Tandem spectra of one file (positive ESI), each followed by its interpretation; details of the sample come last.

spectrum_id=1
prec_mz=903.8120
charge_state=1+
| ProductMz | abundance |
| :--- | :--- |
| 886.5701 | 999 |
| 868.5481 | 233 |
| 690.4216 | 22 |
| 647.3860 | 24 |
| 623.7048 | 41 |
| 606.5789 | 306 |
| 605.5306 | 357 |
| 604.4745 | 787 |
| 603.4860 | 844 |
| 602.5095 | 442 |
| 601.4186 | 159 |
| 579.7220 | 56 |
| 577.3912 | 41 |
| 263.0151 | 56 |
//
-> Best ion formula, uncertain: C57H108NO6+. What was isolated is the M+1 isotope of that ion. Retention time: 23.8 min.

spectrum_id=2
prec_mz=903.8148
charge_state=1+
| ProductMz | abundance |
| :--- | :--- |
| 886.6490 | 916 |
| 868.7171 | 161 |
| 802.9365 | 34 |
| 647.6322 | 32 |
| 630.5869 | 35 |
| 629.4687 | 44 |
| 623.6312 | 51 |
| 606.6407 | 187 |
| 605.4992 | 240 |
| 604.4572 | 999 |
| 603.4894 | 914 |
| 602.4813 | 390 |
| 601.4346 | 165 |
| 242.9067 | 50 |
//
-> Best ion formula, uncertain: C57H108NO6+. What was isolated is the M+1 isotope of that ion. Retention time: 23.9 min.

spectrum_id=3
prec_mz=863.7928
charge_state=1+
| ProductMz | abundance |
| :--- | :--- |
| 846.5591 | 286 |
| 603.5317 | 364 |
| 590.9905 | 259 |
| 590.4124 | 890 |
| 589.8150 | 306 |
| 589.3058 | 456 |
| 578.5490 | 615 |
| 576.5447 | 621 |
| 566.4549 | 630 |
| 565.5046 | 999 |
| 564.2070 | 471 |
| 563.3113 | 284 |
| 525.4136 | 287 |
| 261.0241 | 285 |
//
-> Best ion formula, uncertain: C54H104NO6+. What was isolated is the M+1 isotope of that ion. Retention time: 24.0 min.

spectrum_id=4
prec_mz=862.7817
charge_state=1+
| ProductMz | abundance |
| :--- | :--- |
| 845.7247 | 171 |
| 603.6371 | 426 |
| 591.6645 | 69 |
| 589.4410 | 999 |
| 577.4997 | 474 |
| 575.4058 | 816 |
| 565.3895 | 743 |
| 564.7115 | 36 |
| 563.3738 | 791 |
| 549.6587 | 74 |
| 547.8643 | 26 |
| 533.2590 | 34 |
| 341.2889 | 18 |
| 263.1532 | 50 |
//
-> Best ion formula, uncertain: C54H104NO6+. This scan alone may not settle the call. Much of the strong signal is not assigned to this ion. Retention time: 24.0 min.

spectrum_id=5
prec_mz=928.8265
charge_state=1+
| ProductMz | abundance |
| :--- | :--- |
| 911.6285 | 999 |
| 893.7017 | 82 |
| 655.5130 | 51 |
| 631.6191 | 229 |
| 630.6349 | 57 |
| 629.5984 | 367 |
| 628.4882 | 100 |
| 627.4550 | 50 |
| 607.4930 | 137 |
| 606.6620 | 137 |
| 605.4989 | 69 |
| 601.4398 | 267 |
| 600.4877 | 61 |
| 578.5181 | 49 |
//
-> Best ion formula, uncertain: C59H108NO6+. What was isolated is the M+2 isotope of that ion. Retention time: 24.0 min.

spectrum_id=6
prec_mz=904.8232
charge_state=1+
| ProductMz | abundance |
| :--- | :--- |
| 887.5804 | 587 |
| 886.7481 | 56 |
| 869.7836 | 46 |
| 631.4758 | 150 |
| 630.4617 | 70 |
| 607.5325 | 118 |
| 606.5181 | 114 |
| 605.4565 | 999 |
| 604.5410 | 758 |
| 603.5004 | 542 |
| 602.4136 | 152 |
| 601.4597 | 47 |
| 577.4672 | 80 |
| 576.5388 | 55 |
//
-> Best ion formula, uncertain: C57H108NO6+. What was isolated is the M+2 isotope of that ion. Retention time: 24.1 min.

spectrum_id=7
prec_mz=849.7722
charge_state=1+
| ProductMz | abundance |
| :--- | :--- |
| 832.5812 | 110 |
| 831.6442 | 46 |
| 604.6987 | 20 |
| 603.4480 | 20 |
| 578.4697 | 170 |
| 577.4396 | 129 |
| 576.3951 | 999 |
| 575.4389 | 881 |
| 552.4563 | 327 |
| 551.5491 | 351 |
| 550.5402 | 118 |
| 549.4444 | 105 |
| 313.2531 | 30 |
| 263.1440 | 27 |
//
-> Best ion formula, uncertain: C53H102NO6+. What was isolated is the M+1 isotope of that ion. Retention time: 24.2 min.

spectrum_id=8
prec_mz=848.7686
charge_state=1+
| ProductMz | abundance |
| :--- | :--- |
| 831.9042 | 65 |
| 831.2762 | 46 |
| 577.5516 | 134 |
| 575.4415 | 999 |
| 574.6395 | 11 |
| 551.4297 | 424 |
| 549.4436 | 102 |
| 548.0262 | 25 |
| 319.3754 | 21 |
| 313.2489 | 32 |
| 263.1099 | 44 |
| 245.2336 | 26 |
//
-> Best ion formula, uncertain: C53H102NO6+. This scan alone may not settle the call. Much of the strong signal is not assigned to this ion. Retention time: 24.3 min.

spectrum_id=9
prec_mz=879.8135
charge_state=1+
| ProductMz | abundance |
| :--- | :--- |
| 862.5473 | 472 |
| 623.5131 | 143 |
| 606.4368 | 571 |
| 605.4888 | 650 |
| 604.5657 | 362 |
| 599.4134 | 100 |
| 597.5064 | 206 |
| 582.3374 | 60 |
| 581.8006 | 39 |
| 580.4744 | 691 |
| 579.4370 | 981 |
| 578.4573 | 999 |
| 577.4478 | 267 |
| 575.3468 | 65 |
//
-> Best ion formula, uncertain: C54H107N2O6+. This ion alone may not settle the call. Much of the strong signal is not assigned to this ion. Retention time: 24.4 min.

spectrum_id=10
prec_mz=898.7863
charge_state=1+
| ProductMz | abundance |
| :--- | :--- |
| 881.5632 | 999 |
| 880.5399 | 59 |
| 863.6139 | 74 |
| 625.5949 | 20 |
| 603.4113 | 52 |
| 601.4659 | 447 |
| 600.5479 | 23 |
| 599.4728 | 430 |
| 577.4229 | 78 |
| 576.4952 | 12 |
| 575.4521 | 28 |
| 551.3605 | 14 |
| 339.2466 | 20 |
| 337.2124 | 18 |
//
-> Best ion formula, uncertain: C57H104NO6+. Much of the strong signal is not assigned to this ion. Retention time: 24.4 min.

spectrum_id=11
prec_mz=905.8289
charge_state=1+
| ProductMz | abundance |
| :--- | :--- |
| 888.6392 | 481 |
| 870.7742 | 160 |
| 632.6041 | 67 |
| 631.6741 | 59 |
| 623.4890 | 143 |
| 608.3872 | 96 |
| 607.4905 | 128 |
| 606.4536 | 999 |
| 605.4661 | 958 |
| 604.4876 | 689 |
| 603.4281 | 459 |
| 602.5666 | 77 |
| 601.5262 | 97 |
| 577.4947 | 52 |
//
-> Best ion formula, uncertain: C57H110NO6+. What was isolated is the M+1 isotope of that ion. Retention time: 24.6 min.

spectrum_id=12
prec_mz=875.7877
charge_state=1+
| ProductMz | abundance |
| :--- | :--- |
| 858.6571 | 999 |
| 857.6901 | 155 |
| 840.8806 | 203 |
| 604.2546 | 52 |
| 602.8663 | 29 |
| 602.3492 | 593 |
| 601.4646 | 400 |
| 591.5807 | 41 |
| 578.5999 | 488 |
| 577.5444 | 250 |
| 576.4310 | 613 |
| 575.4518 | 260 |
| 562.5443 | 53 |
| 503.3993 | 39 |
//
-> Best ion formula, uncertain: C55H104NO6+. What was isolated is the M+1 isotope of that ion. Retention time: 24.7 min.

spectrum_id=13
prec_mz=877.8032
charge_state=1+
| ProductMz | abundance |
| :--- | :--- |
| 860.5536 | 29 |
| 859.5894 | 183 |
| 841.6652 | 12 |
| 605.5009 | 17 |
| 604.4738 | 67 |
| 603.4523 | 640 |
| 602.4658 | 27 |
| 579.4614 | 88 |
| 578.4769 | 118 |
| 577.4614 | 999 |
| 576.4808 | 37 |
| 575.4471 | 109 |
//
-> Best ion formula, uncertain: C55H106NO6+. What was isolated is the M+1 isotope of that ion. Retention time: 24.7 min.

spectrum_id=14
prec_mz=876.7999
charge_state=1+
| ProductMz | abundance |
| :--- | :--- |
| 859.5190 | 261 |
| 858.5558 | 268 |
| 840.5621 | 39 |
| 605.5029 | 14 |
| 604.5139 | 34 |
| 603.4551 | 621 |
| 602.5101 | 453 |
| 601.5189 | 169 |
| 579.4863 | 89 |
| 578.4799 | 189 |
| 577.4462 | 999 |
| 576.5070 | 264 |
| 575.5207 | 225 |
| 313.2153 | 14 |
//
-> Best ion formula, uncertain: C55H106NO6+. This scan alone may not settle the call. Much of the strong signal is not assigned to this ion. Retention time: 24.8 min.

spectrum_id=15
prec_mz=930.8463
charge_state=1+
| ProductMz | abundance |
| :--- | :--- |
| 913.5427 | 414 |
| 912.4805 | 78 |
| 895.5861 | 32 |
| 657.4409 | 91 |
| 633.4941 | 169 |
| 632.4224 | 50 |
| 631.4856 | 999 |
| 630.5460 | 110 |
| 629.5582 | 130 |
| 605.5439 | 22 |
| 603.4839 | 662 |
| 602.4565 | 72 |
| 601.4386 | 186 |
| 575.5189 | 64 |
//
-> Best ion formula, uncertain: C59H112NO6+. Much of the strong signal is not assigned to this ion. Retention time: 24.8 min.

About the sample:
Organism: Mus musculus
Instrument: LTQ-FT Thermo Scientific
Treatment: fasted, normal chow diet
Material: hepatocyte lipid droplets
Method: phospholipid positive mode LC-MS, FT-ICR
Genotype: wild type
Project: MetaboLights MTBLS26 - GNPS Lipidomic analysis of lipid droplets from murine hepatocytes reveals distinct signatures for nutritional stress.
